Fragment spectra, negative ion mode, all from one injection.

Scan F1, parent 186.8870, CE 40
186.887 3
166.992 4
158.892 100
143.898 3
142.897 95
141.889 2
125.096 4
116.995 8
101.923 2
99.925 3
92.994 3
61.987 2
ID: Reads as inorganic or metal-containing ion. Retention time: 0.5 min.

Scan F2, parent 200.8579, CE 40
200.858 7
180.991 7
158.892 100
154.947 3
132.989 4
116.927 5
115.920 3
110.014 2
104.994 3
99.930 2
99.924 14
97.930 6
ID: Reads as inorganic or metal-containing ion. The spectrum may be mixed. Retention time: 0.6 min.

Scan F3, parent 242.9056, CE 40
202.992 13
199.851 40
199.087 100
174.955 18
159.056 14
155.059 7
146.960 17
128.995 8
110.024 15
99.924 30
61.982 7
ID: Reads as inorganic or metal-containing ion. This scan alone may not settle the call. The spectrum may be mixed. Retention time: 0.6 min.

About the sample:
Organism: Mus musculus
Mass spectrometer: Thermo Q Exactive Plus Orbitrap
Sample metadata: time: 8 weeks post-surgery; material: heart; genotype: Fgf21 floxed control (wild type); method: negative ion mode, reversed phase C18; treatment: sham surgery (control); sample source: Heart
Data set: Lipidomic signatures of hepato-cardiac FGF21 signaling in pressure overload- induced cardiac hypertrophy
